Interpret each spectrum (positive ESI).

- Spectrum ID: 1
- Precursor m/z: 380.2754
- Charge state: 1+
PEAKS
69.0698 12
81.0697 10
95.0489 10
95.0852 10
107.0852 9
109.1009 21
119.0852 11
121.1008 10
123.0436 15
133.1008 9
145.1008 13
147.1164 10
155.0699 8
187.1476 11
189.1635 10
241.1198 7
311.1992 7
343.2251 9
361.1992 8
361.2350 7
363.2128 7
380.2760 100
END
Fragments with one fitting formula: 155.0699 C8H11O3+, 147.1164 C11H15+, 145.1008 C11H13+, 133.1008 C10H13+, 123.0436 C7H7O2+, 121.1008 C9H13+, 119.0852 C9H11+, 109.1009 C8H13+, 107.0852 C8H11+, 95.0852 C7H11+, 95.0489 C6H7O+, 81.0697 C6H9+, 69.0698 C5H9+. It comes off at 5.1 min.

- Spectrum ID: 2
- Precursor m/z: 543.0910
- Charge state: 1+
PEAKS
175.0383 9 "C10H7O3+"
203.0332 52 "C11H7O4+"
245.0436 100 "C13H9O5+"
246.0471 7
279.0279 4
297.0382 11 "C16H9O6+"
298.0457 11 "C16H10O6+•"
299.0532 6 "C16H11O6+"
325.0330 25 "C17H9O7+"
455.0744 10 "C26H15O8+ loss of C3H4O3"
473.0848 4 "C26H17O9+ loss of C3H2O2"
483.0692 5 "C27H15O9+ loss of C2H4O2"
497.0856 5 "C28H17O9+ loss of CH2O2"
515.0955 6 "C28H19O10+ loss of CO"
525.0795 5 "C29H17O10+ loss of H2O"
543.0901 9 "C29H19O11+ (precursor)"
END
Likely formula C29H18O11 ([M+H]+, ion C29H19O11+). It comes off at 5.1 min.

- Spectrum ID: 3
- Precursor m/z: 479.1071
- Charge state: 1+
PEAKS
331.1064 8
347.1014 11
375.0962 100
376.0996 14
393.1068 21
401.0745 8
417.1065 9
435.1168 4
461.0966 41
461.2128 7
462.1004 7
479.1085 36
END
Reads as iron adduct ion (FeC17H29NO11+). It comes off at 5.1 min.

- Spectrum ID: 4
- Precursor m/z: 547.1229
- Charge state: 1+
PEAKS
243.0643 27 "C14H11O4+"
271.0591 10 "C15H11O5+"
272.0667 13 "C15H12O5+•"
273.0743 10 "C15H13O5+"
455.1149 8
470.0988 9
483.1077 5 "C28H19O8+ loss of CH2O2 + H2O"
485.1216 100 "C28H21O8+ loss of CH2O3"
486.1267 17
501.1216 5
529.1155 25
530.1191 4
END
Likely formula C29H22O11 ([M+H]+, ion C29H23O11+). It comes off at 5.1 min.

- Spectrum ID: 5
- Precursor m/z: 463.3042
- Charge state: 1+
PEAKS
67.0542 21 "C5H7+"
85.0645 96 "C5H9O+"
95.0489 23 "C6H7O+"
113.0593 93 "C6H9O2+"
267.1736 35
283.1682 17
284.1718 16
285.1840 49 "C19H25O2+ loss of C8H18O4"
297.2201 35 "C21H29O+ loss of C6H14O5"
387.2510 26 "C24H35O4+ loss of C3H8O2"
391.2614 17 "C27H35O2+ loss of H8O4"
400.1165 36
409.2718 34 "C27H37O3+ loss of 3 H2O"
410.1009 28
426.2703 37
427.2809 45
428.1112 100
444.2810 30
445.2925 99 "C27H41O5+ loss of H2O"
446.1219 58
446.2954 17
463.3034 64 "C27H43O6+ (precursor)"
END
Likely formula C27H42O6 ([M+H]+, ion C27H43O6+). Class: Steroids and steroid derivatives. It comes off at 5.1 min.

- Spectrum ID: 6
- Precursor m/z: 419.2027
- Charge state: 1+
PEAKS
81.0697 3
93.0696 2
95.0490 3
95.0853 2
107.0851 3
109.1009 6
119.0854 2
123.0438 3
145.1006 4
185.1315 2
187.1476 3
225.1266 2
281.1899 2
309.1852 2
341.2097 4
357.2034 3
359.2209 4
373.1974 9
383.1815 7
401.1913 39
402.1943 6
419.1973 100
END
Precursor loses H2O to 401.1913, 2 H2O to 383.1815, CH2O2 to 373.1974. Tentative formulas, best first: C21H32NaO7+ (81% of fragment height). The first would be C21H32O7 as [M+Na]+. Under C21H32NaO7+: fragment formulas: 401.1913 C21H30NaO6+, 373.1974 C20H30NaO5+, 357.2034 C20H30NaO4+, 281.1899 C20H25O+, 225.1266 C16H17O+, 187.1476 C14H19+, 185.1315 C14H17+, 145.1006 C11H13+, 123.0438 C7H7O2+, 119.0854 C9H11+, 109.1009 C8H13+, 107.0851 C8H11+, 95.0853 C7H11+, 95.0490 C6H7O+, 93.0696 C7H9+, 81.0697 C6H9+. It comes off at 5.1 min.

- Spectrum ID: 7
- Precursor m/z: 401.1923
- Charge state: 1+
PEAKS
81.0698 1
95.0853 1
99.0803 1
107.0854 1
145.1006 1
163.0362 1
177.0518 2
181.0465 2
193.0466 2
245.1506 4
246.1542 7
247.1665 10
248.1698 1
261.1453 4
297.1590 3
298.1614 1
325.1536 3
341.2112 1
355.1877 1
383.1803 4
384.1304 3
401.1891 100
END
Precursor loses CH2O2 to 355.1877. Fragments with one fitting formula: 145.1006 C11H13+, 107.0854 C8H11+, 99.0803 C6H11O+, 95.0853 C7H11+, 81.0698 C6H9+. It comes off at 5.2 min.

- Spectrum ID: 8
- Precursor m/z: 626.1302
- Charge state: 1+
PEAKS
191.0698 7 "C11H11O3+"
219.0647 14 "C12H11O4+"
235.0596 7 "C12H11O5+"
243.0645 26 "C14H11O4+"
247.0408 5
259.0609 5
261.0759 5 "C14H13O5+"
263.0546 15 "C13H11O6+"
271.0593 12 "C15H11O5+"
272.0671 100 "C15H12O5+•"
273.0224 4 "C10H9O9+"
273.0737 22
275.0365 19 "C14H11O4S+"
289.0702 6 "C15H13O6+"
303.0310 16 "C15H11O5S+"
305.0414 11
503.0771 6 "C27H19O8S+ loss of C3H9NO4"
505.0943 8 "C27H21O8S+ loss of C3H7NO4"
545.0892 6 "C29H21O9S+ loss of CH7NO3"
563.0984 6 "C29H23O10S+ loss of CH5NO2"
573.0831 11 "C30H21O10S+ loss of 2 H2O + NH3"
591.0934 26 "C30H23O11S+ loss of H2O + NH3"
END
Ion formula probably C30H28NO12S+. Another ion of the same compound would help confirm this. It comes off at 5.2 min.

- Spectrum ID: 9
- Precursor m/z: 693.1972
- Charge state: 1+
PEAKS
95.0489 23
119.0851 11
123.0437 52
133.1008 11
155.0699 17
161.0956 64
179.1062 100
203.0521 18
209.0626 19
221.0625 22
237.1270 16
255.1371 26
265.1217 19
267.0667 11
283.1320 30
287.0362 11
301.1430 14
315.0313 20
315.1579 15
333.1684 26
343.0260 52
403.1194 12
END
Fragments with one fitting formula: 155.0699 C8H11O3+, 133.1008 C10H13+, 123.0437 C7H7O2+, 119.0851 C9H11+, 95.0489 C6H7O+. It comes off at 5.2 min.

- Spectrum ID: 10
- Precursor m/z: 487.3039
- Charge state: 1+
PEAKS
85.0645 13 "C5H9O+"
107.0853 35 "C8H11+"
113.0593 12 "C6H9O2+"
123.0802 12 "C8H11O+"
177.1631 14 "C13H21+"
201.1634 14 "C15H21+"
203.1425 11 "C14H19O+"
219.1738 28 "C15H23O+"
267.1737 16 "C19H23O+"
295.2043 13 "C21H27O+ loss of C8H16O5"
297.2200 12 "C21H29O+ loss of C8H14O5"
309.2199 10 "C22H29O+ loss of C7H14O5"
313.2151 76 "C21H29O2+ loss of C8H14O4"
341.2101 32 "C22H29O3+ loss of C7H14O3"
391.2619 29 "C27H35O2+ loss of C2H8O4"
409.2722 100 "C27H37O3+ loss of C2H6O3"
410.2762 18
427.2828 21 "C27H39O4+ loss of C2H4O2"
445.2934 40 "C27H41O5+ loss of C2H2O"
446.2965 21
469.3001 17
487.3039 75 "C29H43O6+ (precursor)"
END
Likely formula C29H42O6 ([M+H]+, ion C29H43O6+). A better scan would help confirm this. It comes off at 5.2 min.

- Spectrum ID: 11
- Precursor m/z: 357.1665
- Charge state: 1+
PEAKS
62.0601 5
163.0360 19 "C7H8NaO3+ loss of C12H18O2"
217.1192 86 "C12H18NaO2+ loss of C7H8O3"
218.1226 7
340.0624 30
357.1659 100 "C19H26NaO5+ (precursor)"
END
Likely formula C19H26O5 ([M+Na]+, ion C19H26NaO5+). It comes off at 5.2 min.

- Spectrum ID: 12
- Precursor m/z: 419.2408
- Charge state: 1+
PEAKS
74.0962 15
81.0696 16 "C6H9+"
95.0488 14 "C6H7O+"
107.0852 22 "C8H11+"
109.1008 7 "C8H13+"
123.0437 16 "C7H7O2+"
145.1007 13 "C11H13+"
155.0699 10 "C8H11O3+"
157.1007 7 "C12H13+"
159.1162 8 "C12H15+"
175.1113 6 "C12H15O+"
185.1320 8 "C14H17+"
187.1476 13 "C14H19+"
233.1158 11 "C14H17O3+ loss of C10H18O3"
235.1308 10
281.1891 7 "C20H25O+ loss of C4H10O5"
291.1735 9 "C21H23O+ loss of C3H12O5"
309.1841 11 "C21H25O2+ loss of C3H10O4"
341.2100 21 "C22H29O3+ loss of C2H6O3"
401.1908 22
402.1323 6
419.2401 100 "C24H35O6+ (precursor)"
END
Ion formula probably C24H35O6+. A better scan would help confirm this. It comes off at 5.2 min.
Ranked candidates for C24H34O6 [M+H]+: Skeletocutin E, CC1=C(CCCCCCCCCCCCCCC2=C(C)C(=O)OC2=O)C(=O)OC1=O: 0.07; CC(C)C1=CC23CCC4C(C)(C(=O)O)CCCC4(C)C2CC1C(C(=O)O)C3C(=O)O: 0.03; other: 0.90

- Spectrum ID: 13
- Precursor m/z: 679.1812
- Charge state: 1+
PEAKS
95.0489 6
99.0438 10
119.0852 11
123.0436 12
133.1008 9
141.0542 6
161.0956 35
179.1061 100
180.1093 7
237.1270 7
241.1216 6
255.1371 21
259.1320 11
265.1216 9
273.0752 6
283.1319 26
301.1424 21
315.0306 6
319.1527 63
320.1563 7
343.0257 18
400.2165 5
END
Tentative formulas, best first: C26H35N2O19+ (97% of fragment height); C29H36NaO17+ (93% of fragment height). Under C26H35N2O19+: peaks explained: 319.1527 C18H23O5+, 301.1424 C18H21O4+, 283.1319 C18H19O3+, 273.0752 C15H13O5+, 265.1216 C18H17O2+, 259.1320 C16H19O3+, 255.1371 C17H19O2+, 241.1216 C16H17O2+, 237.1270 C17H17O+, 179.1061 C11H15O2+, 161.0956 C11H13O+, 141.0542 C7H9O3+, 133.1008 C10H13+, 123.0436 C7H7O2+, 119.0852 C9H11+, 99.0438 C5H7O2+, 95.0489 C6H7O+. It comes off at 5.2 min.

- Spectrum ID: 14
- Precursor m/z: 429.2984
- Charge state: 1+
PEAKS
95.0488 5 "C6H7O+"
95.0853 7 "C7H11+"
107.0853 7 "C8H11+"
109.0645 8 "C7H9O+"
121.0644 19 "C8H9O+"
123.0800 7 "C8H11O+"
137.0957 9 "C9H13O+"
161.1319 14 "C12H17+"
165.0905 14 "C10H13O2+"
179.1061 18 "C11H15O2+"
181.0832 6
213.1631 14 "C16H21+"
214.1067 11
231.1736 28 "C16H23O+ loss of C11H18O3"
251.1786 9 "C19H23+ loss of C8H18O4"
269.1892 22 "C19H25O+ loss of C8H16O3"
289.1764 40
315.2306 23 "C21H31O2+ loss of C6H10O2"
393.2775 12 "C27H37O2+ loss of 2 H2O"
411.2879 100 "C27H39O3+ loss of H2O"
412.2888 25
429.2980 37 "C27H41O4+ (precursor)"
END
Likely formula C27H40O4 ([M+H]+, ion C27H41O4+). It comes off at 5.2 min.

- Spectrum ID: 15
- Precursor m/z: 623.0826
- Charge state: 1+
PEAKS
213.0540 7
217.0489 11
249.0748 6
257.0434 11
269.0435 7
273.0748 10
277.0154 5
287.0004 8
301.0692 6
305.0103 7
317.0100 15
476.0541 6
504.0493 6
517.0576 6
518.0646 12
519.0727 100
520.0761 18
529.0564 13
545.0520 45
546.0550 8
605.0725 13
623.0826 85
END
Precursor loses H2O to 605.0725. Tentative formulas, best first: C22H27N2O15S2+ (100% of fragment height). The first would be C22H26N2O15S2 as [M+H]+. Under C22H27N2O15S2+: fragment formulas: 605.0725 C22H25N2O14S2+, 545.0520 C20H21N2O12S2+, 529.0564 C20H21N2O11S2+, 519.0727 C19H23N2O11S2+, 517.0576 C19H21N2O11S2+, 249.0748 C13H13O5+. It comes off at 5.3 min.

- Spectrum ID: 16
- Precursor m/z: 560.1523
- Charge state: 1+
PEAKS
191.0698 18 "C11H11O3+"
217.0854 6 "C13H13O3+"
219.0644 10 "C12H11O4+"
242.0802 9 "C14H12NO3+"
243.0644 18 "C14H11O4+"
255.0644 15 "C15H11O4+"
270.0753 45 "C15H12NO4+"
271.0832 24 "C15H13NO4+•"
282.0752 9 "C16H12NO4+"
468.1432 9 "C28H22NO6+ loss of C2H4O4"
478.1284 6 "C29H20NO6+ loss of CH6O4"
496.1375 33 "C29H22NO7+ loss of CH2O2 + H2O"
506.1220 18 "C30H20NO7+ loss of 3 H2O"
507.1283 11 "C27H23O10+ loss of C3H3N"
509.1089 37 "C29H19NO8+•"
510.1122 6
524.1324 85 "C30H22NO8+ loss of 2 H2O"
525.1372 14
542.1432 94 "C30H24NO9+ loss of H2O"
543.0886 15
543.1489 13
560.1531 100 "C30H26NO10+ (precursor)"
END
[M+H]+ of C30H25NO10; a weak lead is COc1cc(O)c2c(c1)C1=CC3=Nc4cc(C)c(-c5cc(OC)cc(O)c5C(=O)O)cc4OC3(O)CC1(C)OC2=O or something close to it. Class: Benzoxazines. It comes off at 5.3 min.
Ranked candidates for C30H25NO10 [M+H]+: COc1cc(O)c2c(c1)C1=CC3=Nc4cc(C)c(-c5cc(OC)cc(O)c5C(=O)O)cc4OC3(O)CC1(C)OC2=O: 0.41; other: 0.59

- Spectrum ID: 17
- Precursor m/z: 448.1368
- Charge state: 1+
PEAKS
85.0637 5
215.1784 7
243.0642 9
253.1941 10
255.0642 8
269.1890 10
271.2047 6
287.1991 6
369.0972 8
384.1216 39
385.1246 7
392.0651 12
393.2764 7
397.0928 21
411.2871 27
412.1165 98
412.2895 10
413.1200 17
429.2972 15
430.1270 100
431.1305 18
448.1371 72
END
Precursor loses H2O to 430.1270, 2 H2O to 412.1165, CH2O2 + H2O to 384.1216. It comes off at 5.3 min.

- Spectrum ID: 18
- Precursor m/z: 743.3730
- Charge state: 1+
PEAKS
163.0361 8 "C7H8NaO3+"
243.1349 19 "C14H20NaO2+"
383.1815 100 "C21H28NaO5+"
384.1849 13
END
Ion formula probably C42H56NaO10+. Class: Naphthopyrans. It comes off at 5.3 min.

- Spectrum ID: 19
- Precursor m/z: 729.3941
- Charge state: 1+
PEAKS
163.0361 10 "C7H8NaO3+"
243.1350 22 "C14H20NaO2+"
369.2024 8 "C21H30NaO4+"
383.1817 100 "C21H28NaO5+"
384.1851 12
END
Ion formula probably C42H58NaO9+. Another ion of the same compound would help confirm this. It comes off at 5.4 min.

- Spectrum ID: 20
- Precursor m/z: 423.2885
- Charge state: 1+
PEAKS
57.0700 8 "C4H9+"
69.0698 7 "C5H9+"
81.0697 20 "C6H9+"
83.0853 9 "C6H11+"
93.0697 11 "C7H9+"
95.0853 19 "C7H11+"
107.0852 25 "C8H11+"
109.1009 9 "C8H13+"
121.1008 19 "C9H13+"
123.1165 11 "C9H15+"
135.1165 10 "C10H15+"
137.1322 100 "C10H17+"
163.1477 12 "C12H19+"
173.0956 40 "C12H13O+"
179.1426 7 "C12H19O+"
181.1582 25 "C12H21O+"
187.1112 7 "C13H15O+"
213.1267 9 "C15H17O+"
241.1214 8 "C16H17O2+ loss of C12H22O"
243.1370 21 "C16H19O2+ loss of C12H20O"
383.1816 13
423.2909 15 "C28H39O3+ (precursor)"
END
Ion formula probably C28H39O3+. It comes off at 5.4 min.

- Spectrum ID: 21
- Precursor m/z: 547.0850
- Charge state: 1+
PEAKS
217.0488 4 "C12H9O4+"
219.0645 8 "C12H11O4+"
221.0436 5 "C11H9O5+"
231.0643 10 "C13H11O4+"
243.0644 19 "C14H11O4+"
247.0595 8 "C13H11O5+"
272.0671 31 "C15H12O5+•"
273.0388 8 "C14H9O6+"
273.0741 44
275.0544 12 "C14H11O6+"
301.0338 4 "C15H9O7+"
325.0336 6 "C17H9O7+"
455.0630 3
457.0879 5
461.0852 11 "C25H17O9+ loss of C3H2O3"
473.0809 5
483.0646 11
485.1257 11
501.0743 5
511.0635 4 "C28H15O10+ loss of 2 H2O"
529.0657 6
547.0849 100 "C28H19O12+ (precursor)"
END
Likely formula C28H18O12 ([M+H]+, ion C28H19O12+). It comes off at 5.4 min.

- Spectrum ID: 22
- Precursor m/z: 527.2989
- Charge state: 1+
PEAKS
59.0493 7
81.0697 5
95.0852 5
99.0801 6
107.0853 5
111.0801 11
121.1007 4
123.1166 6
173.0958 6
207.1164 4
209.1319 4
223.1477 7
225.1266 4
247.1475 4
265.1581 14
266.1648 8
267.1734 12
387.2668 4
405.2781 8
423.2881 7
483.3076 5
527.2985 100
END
Tentative formulas, best first: C31H43O7+ (94% of fragment height). Under C31H43O7+: fragments: 483.3076 C30H43O5+, 423.2881 C28H39O3+, 405.2781 C28H37O2+, 387.2668 C28H35O+, 267.1734 C19H23O+, 265.1581 C19H21O+, 247.1475 C19H19+, 225.1266 C16H17O+, 223.1477 C17H19+, 209.1319 C16H17+, 207.1164 C16H15+, 173.0958 C12H13O+, 123.1166 C9H15+, 121.1007 C9H13+, 111.0801 C7H11O+, 107.0853 C8H11+, 99.0801 C6H11O+, 95.0852 C7H11+, 81.0697 C6H9+, 59.0493 C3H7O+. It comes off at 5.4 min.

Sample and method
Source: Alternaria
MS platform: Q Exactive
Study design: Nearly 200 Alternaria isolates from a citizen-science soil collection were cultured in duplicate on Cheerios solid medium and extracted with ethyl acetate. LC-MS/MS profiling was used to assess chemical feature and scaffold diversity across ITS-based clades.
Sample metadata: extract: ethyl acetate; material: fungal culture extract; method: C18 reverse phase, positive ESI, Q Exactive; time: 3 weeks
Data set: Chemical and Genetic Fungal Diversity
Repository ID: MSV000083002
